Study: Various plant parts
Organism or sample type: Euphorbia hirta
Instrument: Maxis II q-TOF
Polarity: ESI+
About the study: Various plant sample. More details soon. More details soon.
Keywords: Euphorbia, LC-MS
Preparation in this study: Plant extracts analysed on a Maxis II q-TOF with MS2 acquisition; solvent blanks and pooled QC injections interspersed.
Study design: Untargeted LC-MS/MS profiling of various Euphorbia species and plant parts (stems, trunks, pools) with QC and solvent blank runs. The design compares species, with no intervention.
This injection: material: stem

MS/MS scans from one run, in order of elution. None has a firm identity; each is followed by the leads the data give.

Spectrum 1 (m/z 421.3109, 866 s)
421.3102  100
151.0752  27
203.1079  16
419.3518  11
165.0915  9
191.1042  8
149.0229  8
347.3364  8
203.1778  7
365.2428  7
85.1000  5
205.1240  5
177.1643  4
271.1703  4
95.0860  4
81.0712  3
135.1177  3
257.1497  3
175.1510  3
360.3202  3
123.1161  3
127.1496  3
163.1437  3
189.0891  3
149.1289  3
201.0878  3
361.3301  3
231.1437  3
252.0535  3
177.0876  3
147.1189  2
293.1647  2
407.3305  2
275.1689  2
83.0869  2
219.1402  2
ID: Best ion formula, uncertain: C29H41O2+. This ion alone may not settle the call.

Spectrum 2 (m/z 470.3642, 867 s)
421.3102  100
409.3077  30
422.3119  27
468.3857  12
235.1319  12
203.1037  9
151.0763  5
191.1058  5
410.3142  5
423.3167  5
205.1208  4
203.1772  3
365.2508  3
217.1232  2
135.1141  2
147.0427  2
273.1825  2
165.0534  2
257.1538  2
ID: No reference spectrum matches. Formula candidates: C30H48NO3+ 0.61. If right, neutral C30H47NO3, [M+H]+. If C30H48NO3+: fragment formulas: 421.3102 C29H41O2+, 409.3077 C28H41O2+, 235.1319 C14H19O3+, 205.1208 C13H17O2+, 191.1058 C12H15O2+.

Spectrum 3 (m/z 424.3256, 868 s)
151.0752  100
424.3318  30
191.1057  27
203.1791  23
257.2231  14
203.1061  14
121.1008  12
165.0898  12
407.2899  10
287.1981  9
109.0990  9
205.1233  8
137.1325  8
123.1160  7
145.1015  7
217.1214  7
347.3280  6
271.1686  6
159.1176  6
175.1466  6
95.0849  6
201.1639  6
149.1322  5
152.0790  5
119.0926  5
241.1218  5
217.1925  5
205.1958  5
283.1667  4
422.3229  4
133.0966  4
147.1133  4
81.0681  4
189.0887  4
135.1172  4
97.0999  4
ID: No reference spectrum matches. Formula candidates: C25H46NO2S+ 0.73. If right, neutral C25H45NO2S, [M+H]+. If C25H46NO2S+: fragments: 347.3280 C24H43O+, 217.1214 C14H17O2+, 203.1791 C15H23+, 203.1061 C13H15O2+, 201.1639 C15H21+, 191.1057 C12H15O2+, 175.1466 C13H19+, 165.0898 C10H13O2+, 151.0752 C9H11O2+, 145.1015 C11H13+, 137.1325 C10H17+, 95.0849 C7H11+.

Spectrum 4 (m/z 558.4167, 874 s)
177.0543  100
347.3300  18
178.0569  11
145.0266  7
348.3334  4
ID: Best ion formula, uncertain: C32H57NNaO5+. This ion alone may not settle the call. (p = 0.50).
Annotated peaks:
347.3300 C24H43O+
177.0543 C10H9O3+

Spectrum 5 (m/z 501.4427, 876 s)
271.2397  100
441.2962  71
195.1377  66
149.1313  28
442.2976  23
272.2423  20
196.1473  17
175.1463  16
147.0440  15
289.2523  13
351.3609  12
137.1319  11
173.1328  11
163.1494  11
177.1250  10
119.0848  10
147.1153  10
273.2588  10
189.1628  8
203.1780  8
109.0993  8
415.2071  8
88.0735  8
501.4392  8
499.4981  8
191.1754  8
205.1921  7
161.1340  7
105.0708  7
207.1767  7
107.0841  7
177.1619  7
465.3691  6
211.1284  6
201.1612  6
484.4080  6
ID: Best ion formula, uncertain: C32H57N2O2+. (p = 0.63).
Candidates, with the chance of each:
C=C(CNCCO)C1CCC2(CO)CCC3(C)C(CCC4C5(C)CCC(N)C(C)(C)C5CCC43C)C12 as [M+H]+: 0.14
C=C(C)C1CCC2(COC(C)=O)CCC3(C)C(CCC4C5(C)CCC(N)C(C)(C)C5CCC43C)C12 as [M+NH4]+: 0.04
something else: 0.82
Annotated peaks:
501.4392 precursor
351.3609 C24H47O+
289.2523 C20H33O+
271.2397 C20H31+
203.1780 C15H23+
195.1377 C12H19O2+
191.1754 C9H23N2O2+
189.1628 C14H21+
173.1328 C13H17+
147.1153 C11H15+
147.0440 C9H7O2+
137.1319 C10H17+
119.0848 C9H11+

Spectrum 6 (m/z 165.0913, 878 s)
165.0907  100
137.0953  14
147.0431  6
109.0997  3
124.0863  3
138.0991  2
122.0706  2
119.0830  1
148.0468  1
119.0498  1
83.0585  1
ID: Composition C10H13O2+; not identified further. A better scan would help confirm this.

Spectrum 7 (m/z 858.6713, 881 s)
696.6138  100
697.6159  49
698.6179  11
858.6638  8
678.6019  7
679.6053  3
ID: A weak lead: HexCer 42:2;O5, C48H91NO11, [M+H]+. A better scan would help confirm this. (p = 0.57).
Annotated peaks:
858.6638 precursor
696.6138 C42H82NO6+
678.6019 C42H80NO5+

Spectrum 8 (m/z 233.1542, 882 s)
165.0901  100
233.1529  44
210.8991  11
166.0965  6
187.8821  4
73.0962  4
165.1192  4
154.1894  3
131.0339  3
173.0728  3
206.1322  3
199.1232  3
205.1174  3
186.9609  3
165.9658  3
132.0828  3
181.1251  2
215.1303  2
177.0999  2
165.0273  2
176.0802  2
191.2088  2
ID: Composition C15H21O2+; not identified further. A better scan would help confirm this. (p = 0.98).
Annotated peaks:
233.1529 precursor
165.0901 C10H13O2+

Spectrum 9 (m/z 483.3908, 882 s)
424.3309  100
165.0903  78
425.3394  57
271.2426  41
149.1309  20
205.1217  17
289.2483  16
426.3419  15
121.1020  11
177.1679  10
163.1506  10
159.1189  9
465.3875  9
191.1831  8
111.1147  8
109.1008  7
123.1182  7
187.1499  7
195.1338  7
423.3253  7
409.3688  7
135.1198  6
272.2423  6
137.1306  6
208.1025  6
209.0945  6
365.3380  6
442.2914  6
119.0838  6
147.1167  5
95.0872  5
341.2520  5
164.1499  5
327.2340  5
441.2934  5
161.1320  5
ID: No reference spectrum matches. Formula: undetermined. Fragments with one fitting formula: 161.1320 C12H17+, 147.1167 C11H15+, 109.1008 C8H13+.

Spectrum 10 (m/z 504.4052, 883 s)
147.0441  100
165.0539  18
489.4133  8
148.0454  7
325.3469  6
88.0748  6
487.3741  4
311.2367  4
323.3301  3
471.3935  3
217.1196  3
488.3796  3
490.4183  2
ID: Ion C31H54NO4+, likely [M+NH4]+ of C31H50O4; structure open. A better scan would help confirm this. (p = 0.86).
Annotated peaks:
487.3741 C31H51O4+
325.3469 C22H45O+
165.0539 C9H9O3+
147.0441 C9H7O2+

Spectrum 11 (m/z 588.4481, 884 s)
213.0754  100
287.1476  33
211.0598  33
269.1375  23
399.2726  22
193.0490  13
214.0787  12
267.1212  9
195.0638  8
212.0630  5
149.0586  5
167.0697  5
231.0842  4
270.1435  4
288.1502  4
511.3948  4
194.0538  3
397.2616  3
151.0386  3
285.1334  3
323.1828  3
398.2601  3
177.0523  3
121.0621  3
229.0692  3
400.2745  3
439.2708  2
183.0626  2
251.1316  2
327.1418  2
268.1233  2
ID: Ion C32H62NO8+, likely [M+NH4]+ of C32H58O8; structure open. (p = 0.77).
Candidates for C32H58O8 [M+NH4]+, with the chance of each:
tris(2-ethylhexyl) 2-acetyloxypropane-1,2,3-tricarboxylate, CCCCC(CC)COC(=O)CC(CC(=O)OCC(CC)CCCC)(OC(C)=O)C(=O)OCC(CC)CCCC: 0.29
something else: 0.71
Annotated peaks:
399.2726 C22H39O6+
287.1476 C14H23O6+
269.1375 C14H21O5+
267.1212 C14H19O5+
231.0842 C10H15O6+
213.0754 C10H13O5+
211.0598 C10H11O5+
195.0638 C10H11O4+
193.0490 C10H9O4+
167.0697 C9H11O3+
149.0586 C9H9O2+

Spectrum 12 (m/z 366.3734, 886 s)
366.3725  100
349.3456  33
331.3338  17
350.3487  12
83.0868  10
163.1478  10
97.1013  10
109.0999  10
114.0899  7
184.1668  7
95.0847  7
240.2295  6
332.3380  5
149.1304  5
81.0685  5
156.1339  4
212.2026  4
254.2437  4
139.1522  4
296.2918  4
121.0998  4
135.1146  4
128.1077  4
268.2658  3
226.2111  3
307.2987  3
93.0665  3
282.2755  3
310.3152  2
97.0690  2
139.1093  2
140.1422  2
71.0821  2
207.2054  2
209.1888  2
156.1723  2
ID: Composition C24H48NO+; not identified further. A better scan would help confirm this. (p = 0.94).
Annotated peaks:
366.3725 precursor
349.3456 C24H45O+
331.3338 C24H43+
307.2987 C21H39O+
209.1888 C14H25O+
163.1478 C12H19+
140.1422 C9H18N+
109.0999 C8H13+
97.1013 C7H13+
95.0847 C7H11+

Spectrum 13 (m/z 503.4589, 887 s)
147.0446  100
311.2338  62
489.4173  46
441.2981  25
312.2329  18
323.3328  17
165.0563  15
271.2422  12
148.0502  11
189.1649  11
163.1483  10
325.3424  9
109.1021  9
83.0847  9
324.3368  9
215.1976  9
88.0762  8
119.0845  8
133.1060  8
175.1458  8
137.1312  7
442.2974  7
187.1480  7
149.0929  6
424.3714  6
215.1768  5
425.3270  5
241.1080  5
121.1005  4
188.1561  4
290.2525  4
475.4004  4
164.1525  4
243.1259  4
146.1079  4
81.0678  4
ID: Best ion formula, uncertain: C32H59N2O2+. This ion alone may not settle the call.

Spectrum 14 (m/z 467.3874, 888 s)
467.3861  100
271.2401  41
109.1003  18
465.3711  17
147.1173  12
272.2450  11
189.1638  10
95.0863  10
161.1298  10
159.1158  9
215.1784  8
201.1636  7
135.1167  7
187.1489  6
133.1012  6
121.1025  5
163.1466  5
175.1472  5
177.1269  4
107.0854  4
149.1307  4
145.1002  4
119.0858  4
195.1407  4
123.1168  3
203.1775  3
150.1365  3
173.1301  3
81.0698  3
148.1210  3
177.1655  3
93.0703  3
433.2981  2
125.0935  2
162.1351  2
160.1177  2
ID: Best ion formula, uncertain: C32H51O2+. A better scan would help confirm this. (p = 0.52).
Annotated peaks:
467.3861 precursor
271.2401 C20H31+
215.1784 C16H23+
201.1636 C15H21+
189.1638 C14H21+
177.1269 C12H17O+
175.1472 C13H19+
163.1466 C12H19+
159.1158 C12H15+
147.1173 C11H15+
145.1002 C11H13+
133.1012 C10H13+
119.0858 C9H11+
109.1003 C8H13+
107.0854 C8H11+
93.0703 C7H9+
81.0698 C6H9+

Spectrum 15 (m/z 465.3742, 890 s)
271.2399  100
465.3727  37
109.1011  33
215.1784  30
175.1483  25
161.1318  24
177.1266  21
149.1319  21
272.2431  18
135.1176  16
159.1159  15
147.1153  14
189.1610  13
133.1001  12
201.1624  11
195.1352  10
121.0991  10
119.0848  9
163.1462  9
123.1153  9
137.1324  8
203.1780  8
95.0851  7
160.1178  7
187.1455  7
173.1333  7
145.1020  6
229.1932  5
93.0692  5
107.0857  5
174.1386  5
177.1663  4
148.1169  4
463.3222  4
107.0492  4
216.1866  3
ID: Best ion formula, uncertain: C32H49O2+. (p = 0.62).
Annotated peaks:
465.3727 precursor
271.2399 C20H31+
229.1932 C17H25+
215.1784 C16H23+
203.1780 C15H23+
201.1624 C15H21+
177.1266 C12H17O+
175.1483 C13H19+
161.1318 C12H17+
159.1159 C12H15+
147.1153 C11H15+
137.1324 C10H17+
133.1001 C10H13+
119.0848 C9H11+
109.1011 C8H13+
107.0857 C8H11+
95.0851 C7H11+
93.0692 C7H9+

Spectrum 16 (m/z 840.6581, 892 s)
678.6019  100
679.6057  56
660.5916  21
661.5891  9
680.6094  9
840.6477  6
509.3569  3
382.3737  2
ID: Probably HexCer 42:3;O4, C48H89NO10, as [M+H]+. (p = 0.81).
Annotated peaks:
840.6477 precursor
678.6019 C42H80NO5+
661.5891 C46H77O2+
660.5916 C42H78NO4+
